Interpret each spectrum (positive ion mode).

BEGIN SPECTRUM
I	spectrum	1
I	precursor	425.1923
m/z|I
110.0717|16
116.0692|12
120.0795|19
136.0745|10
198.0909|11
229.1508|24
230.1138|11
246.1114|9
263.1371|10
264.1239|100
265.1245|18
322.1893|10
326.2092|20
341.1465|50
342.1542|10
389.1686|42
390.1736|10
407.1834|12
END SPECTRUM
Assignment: Losses from the precursor: H2O to 407.1834. Eluted at 3.1 min.

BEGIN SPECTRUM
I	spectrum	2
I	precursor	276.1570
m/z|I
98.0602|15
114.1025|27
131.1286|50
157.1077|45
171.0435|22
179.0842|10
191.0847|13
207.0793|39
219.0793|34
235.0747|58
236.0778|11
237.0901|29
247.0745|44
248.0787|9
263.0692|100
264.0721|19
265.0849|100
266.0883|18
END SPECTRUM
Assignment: By mass alone: 157.1077 C6H13N4O+, 131.1286 C5H15N4+, 114.1025 C5H12N3+, 98.0602 C5H8NO+. Eluted at 3.5 min.

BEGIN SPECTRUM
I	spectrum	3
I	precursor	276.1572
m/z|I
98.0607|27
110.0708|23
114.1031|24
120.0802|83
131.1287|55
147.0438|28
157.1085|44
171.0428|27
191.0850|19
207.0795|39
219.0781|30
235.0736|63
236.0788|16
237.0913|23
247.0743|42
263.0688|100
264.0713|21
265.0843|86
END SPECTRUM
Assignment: By mass alone: 157.1085 C6H13N4O+, 131.1287 C5H15N4+, 120.0802 C8H10N+, 110.0708 C5H8N3+, 98.0607 C5H8NO+. Commonly read as 120.0802 (phenylalanine immonium), 110.0708 (histidine immonium), though other structures fit. Eluted at 3.3 min.

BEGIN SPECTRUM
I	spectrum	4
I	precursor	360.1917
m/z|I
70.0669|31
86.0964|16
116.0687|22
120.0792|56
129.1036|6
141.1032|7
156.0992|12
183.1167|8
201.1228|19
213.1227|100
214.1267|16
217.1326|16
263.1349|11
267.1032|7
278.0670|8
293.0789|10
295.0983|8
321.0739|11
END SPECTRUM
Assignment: Likely Phe-Pro-Pro, NC(Cc1ccccc1)C(=O)N1CCCC1C(=O)N1CCCC1C(=O)O or a close isomer (C19H25N3O4, [M+H]+). Eluted at 3.5 min.

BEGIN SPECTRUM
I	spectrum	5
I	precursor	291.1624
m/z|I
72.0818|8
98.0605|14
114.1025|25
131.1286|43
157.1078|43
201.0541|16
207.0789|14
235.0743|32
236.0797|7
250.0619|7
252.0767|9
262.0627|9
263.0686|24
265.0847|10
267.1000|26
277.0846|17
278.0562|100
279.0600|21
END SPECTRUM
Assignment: By mass alone: 131.1286 C5H15N4+, 114.1025 C5H12N3+. Eluted at 3.5 min.

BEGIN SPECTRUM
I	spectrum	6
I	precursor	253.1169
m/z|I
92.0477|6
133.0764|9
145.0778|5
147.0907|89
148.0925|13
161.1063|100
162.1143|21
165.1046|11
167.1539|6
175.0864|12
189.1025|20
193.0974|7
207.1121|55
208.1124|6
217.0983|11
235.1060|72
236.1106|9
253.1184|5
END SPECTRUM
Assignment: Losses from the precursor: H2O to 235.1060, CH2O2 to 207.1121. By mass alone: 133.0764 C8H9N2+. Eluted at 3.6 min.

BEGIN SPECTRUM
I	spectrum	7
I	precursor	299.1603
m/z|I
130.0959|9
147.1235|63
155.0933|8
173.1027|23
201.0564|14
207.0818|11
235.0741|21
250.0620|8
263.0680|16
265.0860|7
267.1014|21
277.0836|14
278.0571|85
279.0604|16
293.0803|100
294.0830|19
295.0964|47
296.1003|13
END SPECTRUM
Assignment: By mass alone: 147.1235 C5H15N4O+. Eluted at 3.4 min.

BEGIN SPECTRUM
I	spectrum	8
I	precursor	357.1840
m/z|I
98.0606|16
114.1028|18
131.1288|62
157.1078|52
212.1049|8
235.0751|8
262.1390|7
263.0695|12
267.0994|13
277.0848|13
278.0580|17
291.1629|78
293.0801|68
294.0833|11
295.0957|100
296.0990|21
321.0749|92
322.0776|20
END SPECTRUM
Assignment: By mass alone: 157.1078 C6H13N4O+, 131.1288 C5H15N4+, 114.1028 C5H12N3+, 98.0606 C5H8NO+. Eluted at 3.3 min.

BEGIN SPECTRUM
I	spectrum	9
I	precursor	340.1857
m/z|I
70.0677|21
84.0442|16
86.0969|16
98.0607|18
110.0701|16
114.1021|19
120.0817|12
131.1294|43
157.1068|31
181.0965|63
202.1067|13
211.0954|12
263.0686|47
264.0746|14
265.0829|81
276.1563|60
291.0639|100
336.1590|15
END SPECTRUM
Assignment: Tentative composition C16H26N3O5+. The call may need more than this one scan. Eluted at 3.4 min.

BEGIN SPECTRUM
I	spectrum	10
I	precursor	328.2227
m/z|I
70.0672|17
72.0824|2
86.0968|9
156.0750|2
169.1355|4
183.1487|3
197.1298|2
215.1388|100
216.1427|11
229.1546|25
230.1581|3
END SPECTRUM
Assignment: [M+H]+ of C16H29N3O4; a weak lead is CCC(C)C(NC(=O)C1CCCN1C(=O)C(N)C(C)C)C(=O)O or something close to it. This scan alone may not settle the call. Confidence 0.52. Eluted at 3.0 min.
Peaks:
- m/z 86.0968 C5H12N+
- m/z 215.1388 C10H19N2O3+ loss of C6H11NO
- m/z 229.1546 C11H21N2O3+ loss of C5H9NO
Possible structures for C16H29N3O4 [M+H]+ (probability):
- Ile-Pro-Val, CCC(C)C(N)C(=O)N1CCCC1C(=O)NC(C(=O)O)C(C)C (0.25)
- Leu-Pro-Val, CC(C)CC(N)C(=O)N1CCCC1C(=O)NC(C(=O)O)C(C)C (0.09)
- CCC(C)C(NC(=O)C1CCCN1C(=O)C(N)C(C)C)C(=O)O (0.03)
- something else (0.63)

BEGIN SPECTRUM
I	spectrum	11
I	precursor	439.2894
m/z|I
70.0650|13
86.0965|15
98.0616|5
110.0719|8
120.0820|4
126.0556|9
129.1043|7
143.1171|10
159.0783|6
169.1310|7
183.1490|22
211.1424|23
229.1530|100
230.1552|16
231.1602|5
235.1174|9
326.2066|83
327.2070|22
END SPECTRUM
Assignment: Likely formula C22H38N4O5 ([M+H]+, ion C22H39N4O5+). Eluted at 3.8 min.

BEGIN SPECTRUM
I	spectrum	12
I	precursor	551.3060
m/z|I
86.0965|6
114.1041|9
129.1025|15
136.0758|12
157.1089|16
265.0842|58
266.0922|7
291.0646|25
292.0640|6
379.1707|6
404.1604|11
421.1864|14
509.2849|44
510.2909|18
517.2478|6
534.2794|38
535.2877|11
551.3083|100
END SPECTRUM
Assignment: Tentatively Hordatine A, NC(N)=NCCCCNC(=O)C=Cc1ccc2c(c1)C(C(=O)NCCCCN=C(N)N)C(c1ccc(O)cc1)O2 (C28H38N8O4, [M+H]+). Class: 2-arylbenzofuran flavonoids. Confidence 0.65. Eluted at 3.5 min.
Peaks:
- m/z 86.0965 C5H12N+
- m/z 129.1025 C6H13N2O+
- m/z 136.0758 C8H10NO+
- m/z 157.1089 C6H13N4O+
- m/z 265.0842 C13H9N6O+
- m/z 266.0922 C15H12N3O2+
- m/z 291.0646 C18H11O4+
- m/z 404.1604 C23H22N3O4+ loss of C5H17N5
- m/z 421.1864 C23H25N4O4+ loss of C5H14N4
- m/z 551.3083 C28H39N8O4+ precursor
Possible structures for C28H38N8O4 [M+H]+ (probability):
- Hordatine A, NC(N)=NCCCCNC(=O)C=Cc1ccc2c(c1)C(C(=O)NCCCCN=C(N)N)C(c1ccc(O)cc1)O2 (0.65)
- NNC=NCCCCNC(=O)C=Cc1ccc2c(c1)C(C(=O)NCCCCN=CNN)C(c1ccc(O)cc1)O2 (0.04)
- something else (0.31)

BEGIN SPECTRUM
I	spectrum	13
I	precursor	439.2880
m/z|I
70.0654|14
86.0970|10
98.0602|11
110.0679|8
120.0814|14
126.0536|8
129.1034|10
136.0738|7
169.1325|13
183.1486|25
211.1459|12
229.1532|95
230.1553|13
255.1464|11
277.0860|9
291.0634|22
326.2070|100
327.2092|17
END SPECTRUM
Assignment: By mass alone: 120.0814 C8H10N+, 98.0602 C5H8NO+, 86.0970 C5H12N+, 70.0654 C4H8N+. Eluted at 3.7 min.

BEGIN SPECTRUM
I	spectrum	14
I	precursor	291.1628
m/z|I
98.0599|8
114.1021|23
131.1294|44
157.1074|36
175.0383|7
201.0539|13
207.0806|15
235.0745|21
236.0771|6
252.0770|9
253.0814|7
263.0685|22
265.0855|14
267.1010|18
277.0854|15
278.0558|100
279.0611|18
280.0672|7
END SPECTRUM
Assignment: By mass alone: 131.1294 C5H15N4+, 114.1021 C5H12N3+. Eluted at 3.3 min.

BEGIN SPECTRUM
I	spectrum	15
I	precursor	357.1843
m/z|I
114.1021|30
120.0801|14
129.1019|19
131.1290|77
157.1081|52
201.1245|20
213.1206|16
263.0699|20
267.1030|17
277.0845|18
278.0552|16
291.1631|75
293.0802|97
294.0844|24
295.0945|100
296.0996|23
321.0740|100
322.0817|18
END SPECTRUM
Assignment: By mass alone: 157.1081 C6H13N4O+, 131.1290 C5H15N4+, 120.0801 C8H10N+, 114.1021 C5H12N3+. Eluted at 3.1 min.

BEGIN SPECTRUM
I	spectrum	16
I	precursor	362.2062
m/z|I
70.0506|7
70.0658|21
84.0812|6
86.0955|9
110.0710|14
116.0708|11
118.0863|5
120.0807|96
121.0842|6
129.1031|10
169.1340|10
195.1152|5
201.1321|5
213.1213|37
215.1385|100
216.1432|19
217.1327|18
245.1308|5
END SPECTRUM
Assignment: By mass alone: 169.1340 C9H17N2O+, 129.1031 C6H13N2O+, 120.0807 C8H10N+, 118.0863 C5H12NO2+, 116.0708 C5H10NO2+, 110.0710 C5H8N3+, 84.0812 C5H10N+, 70.0658 C4H8N+. Commonly read as 120.0807 (phenylalanine immonium), 70.0658 (proline immonium), though other structures fit. Eluted at 3.6 min.

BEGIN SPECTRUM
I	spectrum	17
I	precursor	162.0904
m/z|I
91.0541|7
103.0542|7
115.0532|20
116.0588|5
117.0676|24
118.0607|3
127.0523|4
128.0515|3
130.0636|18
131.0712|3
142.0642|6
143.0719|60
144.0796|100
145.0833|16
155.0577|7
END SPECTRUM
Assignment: Tentative composition C10H12NO+. This ion alone may not settle the call. Eluted at 3.8 min.

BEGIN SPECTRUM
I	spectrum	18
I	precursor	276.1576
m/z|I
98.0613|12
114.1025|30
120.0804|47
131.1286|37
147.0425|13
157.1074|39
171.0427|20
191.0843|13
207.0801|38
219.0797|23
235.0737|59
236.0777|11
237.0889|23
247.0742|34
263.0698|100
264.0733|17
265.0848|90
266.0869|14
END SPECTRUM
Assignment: By mass alone: 131.1286 C5H15N4+, 120.0804 C8H10N+, 114.1025 C5H12N3+. Commonly read as 120.0804 (phenylalanine immonium), though other structures fit. Eluted at 3.3 min.

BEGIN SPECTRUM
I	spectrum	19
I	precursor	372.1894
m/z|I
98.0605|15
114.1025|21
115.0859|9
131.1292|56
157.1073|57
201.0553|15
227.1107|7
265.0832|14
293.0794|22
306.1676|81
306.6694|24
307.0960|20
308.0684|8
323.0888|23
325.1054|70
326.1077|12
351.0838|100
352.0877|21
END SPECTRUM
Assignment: By mass alone: 131.1292 C5H15N4+, 115.0859 C5H11N2O+, 114.1025 C5H12N3+, 98.0605 C5H8NO+. Eluted at 3.4 min.

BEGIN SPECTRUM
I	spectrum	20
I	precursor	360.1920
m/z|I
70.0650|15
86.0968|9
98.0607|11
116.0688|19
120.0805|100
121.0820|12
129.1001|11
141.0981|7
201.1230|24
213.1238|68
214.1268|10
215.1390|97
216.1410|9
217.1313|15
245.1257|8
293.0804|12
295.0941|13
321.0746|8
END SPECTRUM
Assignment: Likely Phe-Pro-Pro, NC(Cc1ccccc1)C(=O)N1CCCC1C(=O)N1CCCC1C(=O)O or a close isomer (C19H25N3O4, [M+H]+). This scan alone may not settle the call. Confidence 0.73. Eluted at 3.5 min.
Peaks:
- m/z 70.0650 C4H8N+
- m/z 86.0968 C5H12N+
- m/z 98.0607 C5H8NO+
- m/z 120.0805 C8H10N+
- m/z 201.1230 C9H17N2O3+ loss of C10H9NO
- m/z 213.1238 C10H17N2O3+ loss of C9H9NO
- m/z 215.1390 C10H19N2O3+ loss of C9H7NO
Possible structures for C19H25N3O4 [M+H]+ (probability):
- Phe-Pro-Pro, NC(Cc1ccccc1)C(=O)N1CCCC1C(=O)N1CCCC1C(=O)O (0.73)
- something else (0.27)

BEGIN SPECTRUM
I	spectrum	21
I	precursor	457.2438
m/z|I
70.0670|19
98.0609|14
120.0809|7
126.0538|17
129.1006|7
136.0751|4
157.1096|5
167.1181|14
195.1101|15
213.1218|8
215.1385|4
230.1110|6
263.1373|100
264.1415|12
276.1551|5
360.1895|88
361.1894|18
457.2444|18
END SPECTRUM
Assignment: Likely formula C24H32N4O5 ([M+H]+, ion C24H33N4O5+). Eluted at 3.5 min.

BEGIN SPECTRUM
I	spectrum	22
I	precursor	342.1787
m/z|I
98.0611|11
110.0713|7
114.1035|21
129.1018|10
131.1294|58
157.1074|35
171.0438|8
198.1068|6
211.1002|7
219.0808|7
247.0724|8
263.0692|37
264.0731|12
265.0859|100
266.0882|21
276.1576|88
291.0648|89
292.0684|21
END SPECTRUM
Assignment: By mass alone: 131.1294 C5H15N4+, 110.0713 C5H8N3+. Eluted at 3.2 min.

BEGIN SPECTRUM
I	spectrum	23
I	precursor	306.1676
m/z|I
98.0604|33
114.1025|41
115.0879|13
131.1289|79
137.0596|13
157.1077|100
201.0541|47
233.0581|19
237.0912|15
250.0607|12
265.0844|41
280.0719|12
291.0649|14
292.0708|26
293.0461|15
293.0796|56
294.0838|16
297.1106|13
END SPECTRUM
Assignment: By mass alone: 131.1289 C5H15N4+, 114.1025 C5H12N3+, 98.0604 C5H8NO+. Eluted at 3.5 min.

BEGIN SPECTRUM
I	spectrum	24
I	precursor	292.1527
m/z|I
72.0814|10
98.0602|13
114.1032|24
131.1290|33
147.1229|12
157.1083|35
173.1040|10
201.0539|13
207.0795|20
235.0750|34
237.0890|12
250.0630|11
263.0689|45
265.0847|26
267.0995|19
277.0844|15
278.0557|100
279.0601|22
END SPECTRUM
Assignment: By mass alone: 157.1083 C6H13N4O+, 131.1290 C5H15N4+, 98.0602 C5H8NO+, 72.0814 C4H10N+. Eluted at 3.3 min.

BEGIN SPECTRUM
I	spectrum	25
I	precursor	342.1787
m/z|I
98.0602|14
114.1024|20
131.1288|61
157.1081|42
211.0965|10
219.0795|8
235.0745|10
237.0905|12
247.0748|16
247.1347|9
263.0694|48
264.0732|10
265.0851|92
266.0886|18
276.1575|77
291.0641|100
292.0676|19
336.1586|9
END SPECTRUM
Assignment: By mass alone: 157.1081 C6H13N4O+, 131.1288 C5H15N4+, 114.1024 C5H12N3+, 98.0602 C5H8NO+. Eluted at 3.3 min.

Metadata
Source given for the study: food fermentation metagenome
MS platform: maXis
Preparation in this study: Standard ethanol extraction; C18 reversed-phase UHPLC, Bruker maXis Impact QTOF, positive polarity LC-MS/MS.
Study design: Untargeted metabolomics survey of fermented liquids, beverages and infant formulas from the Global FoodOmics project, extracted with ethanol. The runs cover many different food types with no treatment design; blanks and standard mixes are included.
Method: C18 RP-UHPLC, positive polarity, maXis Impact
Extract: ethanol
Food category: Yeast
Material: Belgian Abbey Yeast
Title: GFOP - Food - Plate18 fermentedLQ
Keywords: Global FoodOmics, GFOP, food, fermented, liquid, beverage
